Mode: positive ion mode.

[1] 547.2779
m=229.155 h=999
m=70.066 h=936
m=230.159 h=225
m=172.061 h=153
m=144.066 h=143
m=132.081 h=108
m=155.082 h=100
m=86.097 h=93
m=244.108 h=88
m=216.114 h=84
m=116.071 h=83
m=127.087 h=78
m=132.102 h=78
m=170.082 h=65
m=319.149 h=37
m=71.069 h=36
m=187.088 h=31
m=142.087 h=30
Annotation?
Ion C27H39N4O8+, likely [M+H]+ of C27H38N4O8; structure open. (p = 0.72). Elutes at 8.9 min.
Ranked candidates for C27H38N4O8 [M+H]+: CCC(C)C(NC(=O)C1CCCN1C(=O)C(Cc1ccccc1)NC(=O)C(C)NC(=O)CCC(=O)O)C(=O)O (in silico), p=11%; CC(C)CC(NC(=O)C(C)NC(=O)CCC(=O)O)C(=O)N1CCCC1C(=O)NC(Cc1ccccc1)C(=O)O, p=7%; something else, p=82%
Fragment ions: m/z 70.066 C4H8N+; m/z 86.097 C5H12N+; m/z 116.071 C5H10NO2+; m/z 127.087 C6H11N2O+; m/z 132.081 C9H10N+; m/z 132.102 C6H14NO2+; m/z 144.066 C6H10NO3+; m/z 155.082 C7H11N2O2+; m/z 170.082 C8H12NO3+; m/z 172.061 C7H10NO4+; m/z 216.114 C12H14N3O+; m/z 229.155 C11H21N2O3+; m/z 244.108 C13H14N3O2+

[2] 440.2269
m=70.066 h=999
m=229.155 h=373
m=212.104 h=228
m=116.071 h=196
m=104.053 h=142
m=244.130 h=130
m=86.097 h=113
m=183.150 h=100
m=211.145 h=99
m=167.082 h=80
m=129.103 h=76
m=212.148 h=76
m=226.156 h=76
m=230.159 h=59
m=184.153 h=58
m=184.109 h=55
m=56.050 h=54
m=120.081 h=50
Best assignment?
By mass alone: 167.082 C8H11N2O2+, 129.103 C6H13N2O+, 120.081 C8H10N+, 116.071 C5H10NO2+, 86.097 C5H12N+. Elutes at 8.9 min.

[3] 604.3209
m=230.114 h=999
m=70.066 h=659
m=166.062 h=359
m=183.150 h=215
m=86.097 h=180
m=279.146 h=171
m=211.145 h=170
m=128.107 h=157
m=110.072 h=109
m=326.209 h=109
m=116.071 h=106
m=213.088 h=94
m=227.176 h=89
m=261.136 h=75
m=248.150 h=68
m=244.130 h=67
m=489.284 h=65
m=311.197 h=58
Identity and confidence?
Tentative composition C26H46N5O11+. (p = 0.66). Elutes at 8.9 min.
Fragment ions: m/z 70.066 C4H8N+; m/z 86.097 C5H12N+; m/z 110.072 C5H8N3+; m/z 116.071 C5H10NO2+; m/z 128.107 C7H14NO+; m/z 166.062 C7H8N3O2+; m/z 183.150 C10H19N2O+; m/z 211.145 C11H19N2O2+; m/z 213.088 C9H13N2O4+; m/z 227.176 C12H23N2O2+; m/z 230.114 C9H16N3O4+; m/z 244.130 C10H18N3O4+; m/z 248.150 C11H22NO5+; m/z 261.136 C13H17N4O2+; m/z 311.197 C16H27N2O4+; m/z 326.209 C16H28N3O4+; m/z 489.284 C23H41N2O9+

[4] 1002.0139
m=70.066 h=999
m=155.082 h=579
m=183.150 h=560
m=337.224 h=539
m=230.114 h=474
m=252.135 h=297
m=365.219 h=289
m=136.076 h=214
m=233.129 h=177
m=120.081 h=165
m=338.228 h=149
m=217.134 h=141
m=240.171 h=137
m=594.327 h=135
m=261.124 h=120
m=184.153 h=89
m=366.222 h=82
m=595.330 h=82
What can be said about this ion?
By mass alone: 155.082 C7H11N2O2+, 136.076 C8H10NO+, 120.081 C8H10N+. Elutes at 8.9 min.

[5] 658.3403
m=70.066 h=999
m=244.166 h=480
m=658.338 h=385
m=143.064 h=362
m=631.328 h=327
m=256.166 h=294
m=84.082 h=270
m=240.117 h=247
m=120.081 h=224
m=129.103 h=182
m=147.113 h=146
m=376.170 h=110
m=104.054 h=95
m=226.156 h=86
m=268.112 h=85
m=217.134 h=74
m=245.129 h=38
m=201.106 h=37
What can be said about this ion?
Ion C32H48N7O6S+, likely [M+H]+ of C32H47N7O6S; structure open. (p = 0.84). Elutes at 8.9 min.
Fragment ions: m/z 70.066 C4H8N+; m/z 84.082 C5H10N+; m/z 104.054 C4H10NS+; m/z 120.081 C8H10N+; m/z 129.103 C6H13N2O+; m/z 143.064 C6H11N2S+; m/z 147.113 C6H15N2O2+; m/z 217.134 C13H17N2O+; m/z 226.156 C11H20N3O2+; m/z 240.117 C11H18N3OS+; m/z 244.166 C11H22N3O3+; m/z 256.166 C12H22N3O3+; m/z 268.112 C12H18N3O2S+; m/z 376.170 C19H26N3O3S+; m/z 631.328 C31H47N6O6S+ loss of HCN; m/z 658.338 precursor

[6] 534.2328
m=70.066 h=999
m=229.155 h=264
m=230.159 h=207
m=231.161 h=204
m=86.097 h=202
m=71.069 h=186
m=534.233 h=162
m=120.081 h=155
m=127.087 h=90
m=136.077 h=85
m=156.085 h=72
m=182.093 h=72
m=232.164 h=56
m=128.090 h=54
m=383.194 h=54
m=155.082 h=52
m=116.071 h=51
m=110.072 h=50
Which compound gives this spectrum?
By mass alone: 155.082 C7H11N2O2+, 136.077 C8H10NO+, 127.087 C6H11N2O+, 120.081 C8H10N+, 116.071 C5H10NO2+, 86.097 C5H12N+. Elutes at 9.0 min.

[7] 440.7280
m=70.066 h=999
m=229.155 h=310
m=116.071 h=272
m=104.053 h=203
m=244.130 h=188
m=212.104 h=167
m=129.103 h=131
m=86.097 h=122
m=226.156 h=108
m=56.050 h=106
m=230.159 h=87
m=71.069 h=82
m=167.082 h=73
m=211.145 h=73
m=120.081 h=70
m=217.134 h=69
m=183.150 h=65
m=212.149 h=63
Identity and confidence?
By mass alone: 167.082 C8H11N2O2+, 129.103 C6H13N2O+, 120.081 C8H10N+, 116.071 C5H10NO2+, 86.097 C5H12N+. Elutes at 9.0 min.

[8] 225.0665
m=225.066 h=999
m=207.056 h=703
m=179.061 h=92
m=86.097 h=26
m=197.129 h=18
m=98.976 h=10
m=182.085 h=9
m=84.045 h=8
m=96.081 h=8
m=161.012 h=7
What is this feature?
[M+H]+ of C13H8N2O2; probably phenazine-1-carboxylic acid, O=C(O)c1cccc2nc3ccccc3nc12 or a near isomer. (p = 0.88). Elutes at 9.0 min.
Ranked candidates for C13H8N2O2 [M+H]+: phenazine-1-carboxylic acid, O=C(O)c1cccc2nc3ccccc3nc12, p=45%; something else, p=55%
Fragment ions: m/z 179.061 C12H7N2+ loss of CH2O2; m/z 207.056 C13H7N2O+ loss of H2O; m/z 225.066 precursor

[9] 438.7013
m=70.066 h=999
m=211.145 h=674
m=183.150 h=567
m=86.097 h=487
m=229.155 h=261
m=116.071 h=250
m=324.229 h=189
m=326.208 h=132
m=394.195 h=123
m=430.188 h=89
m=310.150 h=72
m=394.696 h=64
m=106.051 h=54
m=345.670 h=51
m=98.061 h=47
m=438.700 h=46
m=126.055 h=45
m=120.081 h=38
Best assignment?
By mass alone: 116.071 C5H10NO2+, 106.051 C3H8NO3+, 86.097 C5H12N+. Elutes at 9.1 min.

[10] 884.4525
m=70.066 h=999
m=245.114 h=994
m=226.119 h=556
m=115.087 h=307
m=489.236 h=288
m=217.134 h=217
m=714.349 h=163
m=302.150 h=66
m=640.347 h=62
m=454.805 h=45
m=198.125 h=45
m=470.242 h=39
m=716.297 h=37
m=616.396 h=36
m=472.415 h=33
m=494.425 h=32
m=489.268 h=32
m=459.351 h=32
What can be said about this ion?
Tentative composition C42H62N9O12+. Another ion of the same compound would help confirm this. (p = 0.51). Elutes at 9.1 min.
Fragment ions: m/z 70.066 C4H8N+; m/z 115.087 C5H11N2O+; m/z 198.125 C9H16N3O2+; m/z 217.134 C13H17N2O+; m/z 226.119 C10H16N3O3+; m/z 245.114 C10H17N2O5+

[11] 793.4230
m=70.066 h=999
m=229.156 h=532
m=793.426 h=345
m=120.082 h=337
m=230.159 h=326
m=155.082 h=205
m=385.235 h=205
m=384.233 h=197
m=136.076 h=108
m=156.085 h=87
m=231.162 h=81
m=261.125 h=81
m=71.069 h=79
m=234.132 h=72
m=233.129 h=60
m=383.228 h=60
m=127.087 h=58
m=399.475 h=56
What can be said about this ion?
By mass alone: 155.082 C7H11N2O2+, 136.076 C8H10NO+, 127.087 C6H11N2O+, 120.082 C8H10N+. Elutes at 9.1 min.

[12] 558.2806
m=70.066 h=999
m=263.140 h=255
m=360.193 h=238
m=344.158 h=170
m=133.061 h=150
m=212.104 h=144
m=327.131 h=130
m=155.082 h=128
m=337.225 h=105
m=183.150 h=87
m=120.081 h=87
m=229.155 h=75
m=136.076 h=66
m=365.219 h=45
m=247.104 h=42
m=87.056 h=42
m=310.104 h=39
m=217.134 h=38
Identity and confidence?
By mass alone: 155.082 C7H11N2O2+, 136.076 C8H10NO+, 120.081 C8H10N+. Elutes at 9.1 min.

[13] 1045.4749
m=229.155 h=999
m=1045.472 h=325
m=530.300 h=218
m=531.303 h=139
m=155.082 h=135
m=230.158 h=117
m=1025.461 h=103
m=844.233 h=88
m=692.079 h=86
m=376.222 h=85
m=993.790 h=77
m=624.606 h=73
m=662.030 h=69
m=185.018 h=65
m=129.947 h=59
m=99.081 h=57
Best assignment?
By mass alone: 155.082 C7H11N2O2+, 99.081 C6H11O+. Elutes at 9.2 min.

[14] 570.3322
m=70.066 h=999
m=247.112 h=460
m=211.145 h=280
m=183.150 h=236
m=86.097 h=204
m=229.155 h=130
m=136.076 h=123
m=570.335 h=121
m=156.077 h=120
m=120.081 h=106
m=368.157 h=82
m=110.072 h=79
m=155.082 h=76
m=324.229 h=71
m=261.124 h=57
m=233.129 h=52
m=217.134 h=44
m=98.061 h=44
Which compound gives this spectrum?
By mass alone: 156.077 C6H10N3O2+, 155.082 C7H11N2O2+, 136.076 C8H10NO+, 120.081 C8H10N+, 110.072 C5H8N3+, 86.097 C5H12N+. Elutes at 9.2 min.

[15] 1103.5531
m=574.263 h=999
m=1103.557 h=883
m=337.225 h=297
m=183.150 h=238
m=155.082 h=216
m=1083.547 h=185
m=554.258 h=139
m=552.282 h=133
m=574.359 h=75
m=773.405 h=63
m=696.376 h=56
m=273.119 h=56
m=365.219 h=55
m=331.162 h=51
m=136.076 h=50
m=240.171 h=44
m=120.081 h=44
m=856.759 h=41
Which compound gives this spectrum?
Mass differences fit HF to 1083.547. By mass alone: 155.082 C7H11N2O2+. Elutes at 9.2 min.

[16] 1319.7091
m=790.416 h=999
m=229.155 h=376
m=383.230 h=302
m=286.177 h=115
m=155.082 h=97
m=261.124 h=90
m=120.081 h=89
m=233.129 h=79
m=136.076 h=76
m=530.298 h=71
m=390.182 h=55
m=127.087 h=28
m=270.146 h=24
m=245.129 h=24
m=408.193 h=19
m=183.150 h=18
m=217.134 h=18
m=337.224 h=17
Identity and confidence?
By mass alone: 155.082 C7H11N2O2+, 136.076 C8H10NO+, 120.081 C8H10N+. Elutes at 9.3 min.

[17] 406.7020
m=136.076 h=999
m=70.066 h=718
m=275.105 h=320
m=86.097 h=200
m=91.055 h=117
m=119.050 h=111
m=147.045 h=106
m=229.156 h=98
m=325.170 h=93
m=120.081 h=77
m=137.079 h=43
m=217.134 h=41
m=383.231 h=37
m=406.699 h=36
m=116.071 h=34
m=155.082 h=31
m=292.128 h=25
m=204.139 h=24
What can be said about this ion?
By mass alone: 136.076 C8H10NO+, 120.081 C8H10N+, 91.055 C7H7+, 86.097 C5H12N+. Elutes at 9.3 min.

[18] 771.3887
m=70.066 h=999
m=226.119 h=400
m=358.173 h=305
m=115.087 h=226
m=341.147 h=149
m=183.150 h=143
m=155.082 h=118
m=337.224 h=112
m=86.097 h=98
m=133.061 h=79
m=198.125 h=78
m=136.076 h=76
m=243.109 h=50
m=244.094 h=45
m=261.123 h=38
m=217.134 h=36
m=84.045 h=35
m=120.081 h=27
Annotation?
By mass alone: 155.082 C7H11N2O2+, 136.076 C8H10NO+, 115.087 C5H11N2O+, 86.097 C5H12N+. Elutes at 9.3 min.

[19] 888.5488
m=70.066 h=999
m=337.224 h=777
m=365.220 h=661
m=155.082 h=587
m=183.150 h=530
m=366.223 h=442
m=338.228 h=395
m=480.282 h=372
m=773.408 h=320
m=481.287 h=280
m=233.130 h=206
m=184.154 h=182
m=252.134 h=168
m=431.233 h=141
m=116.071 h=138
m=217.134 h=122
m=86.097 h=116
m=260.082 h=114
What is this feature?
By mass alone: 116.071 C5H10NO2+, 86.097 C5H12N+. Elutes at 9.3 min.

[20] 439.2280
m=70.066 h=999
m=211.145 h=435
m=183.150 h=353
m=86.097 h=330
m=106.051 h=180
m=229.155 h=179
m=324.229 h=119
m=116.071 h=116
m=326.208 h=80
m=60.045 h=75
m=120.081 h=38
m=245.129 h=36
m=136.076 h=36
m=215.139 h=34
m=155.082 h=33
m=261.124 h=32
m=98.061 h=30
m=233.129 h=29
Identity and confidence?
By mass alone: 116.071 C5H10NO2+, 106.051 C3H8NO3+, 86.097 C5H12N+. Elutes at 9.3 min.

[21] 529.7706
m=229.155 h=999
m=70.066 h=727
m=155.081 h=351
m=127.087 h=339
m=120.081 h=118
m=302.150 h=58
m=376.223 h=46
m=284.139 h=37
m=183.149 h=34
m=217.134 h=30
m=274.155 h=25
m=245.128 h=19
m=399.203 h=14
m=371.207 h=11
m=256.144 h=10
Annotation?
By mass alone: 127.087 C6H11N2O+, 120.081 C8H10N+, 70.066 C4H8N+. Elutes at 9.4 min.

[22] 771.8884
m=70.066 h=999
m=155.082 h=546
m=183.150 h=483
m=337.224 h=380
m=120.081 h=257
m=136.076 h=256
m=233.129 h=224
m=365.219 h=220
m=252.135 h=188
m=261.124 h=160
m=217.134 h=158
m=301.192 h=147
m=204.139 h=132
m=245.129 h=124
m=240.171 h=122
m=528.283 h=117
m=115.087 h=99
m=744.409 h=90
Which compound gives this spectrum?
By mass alone: 155.082 C7H11N2O2+, 136.076 C8H10NO+, 120.081 C8H10N+, 115.087 C5H11N2O+. Elutes at 9.4 min.

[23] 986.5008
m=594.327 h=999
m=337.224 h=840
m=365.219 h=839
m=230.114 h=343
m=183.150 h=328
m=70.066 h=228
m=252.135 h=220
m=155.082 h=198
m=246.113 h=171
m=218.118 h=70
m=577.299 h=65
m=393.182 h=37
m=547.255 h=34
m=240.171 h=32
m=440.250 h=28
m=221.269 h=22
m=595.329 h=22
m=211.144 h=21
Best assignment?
Tentative composition C45H73KN9O13+. Another ion of the same compound would help confirm this. (p = 0.76). Elutes at 9.5 min.
Fragment ions: m/z 70.066 C4H8N+; m/z 155.082 C7H11N2O2+; m/z 183.150 C10H19N2O+; m/z 218.118 C13H16NO2+

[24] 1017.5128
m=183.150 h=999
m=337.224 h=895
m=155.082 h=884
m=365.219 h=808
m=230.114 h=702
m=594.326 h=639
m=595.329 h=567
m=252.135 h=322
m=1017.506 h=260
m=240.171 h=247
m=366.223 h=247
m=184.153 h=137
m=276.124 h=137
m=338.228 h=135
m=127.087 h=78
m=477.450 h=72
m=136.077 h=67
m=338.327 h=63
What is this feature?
By mass alone: 155.082 C7H11N2O2+, 136.077 C8H10NO+, 127.087 C6H11N2O+. Elutes at 9.5 min.

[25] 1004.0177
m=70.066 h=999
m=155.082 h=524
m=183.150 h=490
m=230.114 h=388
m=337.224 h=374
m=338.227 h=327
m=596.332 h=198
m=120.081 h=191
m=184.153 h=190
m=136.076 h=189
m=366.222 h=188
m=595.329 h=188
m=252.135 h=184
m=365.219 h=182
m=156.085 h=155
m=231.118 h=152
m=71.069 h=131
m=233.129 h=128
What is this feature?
By mass alone: 155.082 C7H11N2O2+, 136.076 C8H10NO+, 120.081 C8H10N+. Elutes at 9.5 min.

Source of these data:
Organism or sample type: Pseudomonas putida
Mass spectrometer: Q Exactive
Preparation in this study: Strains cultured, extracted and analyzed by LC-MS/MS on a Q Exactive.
Strain: NA-1
Project: Tiny Earth JGI strains Batch 1
Accession: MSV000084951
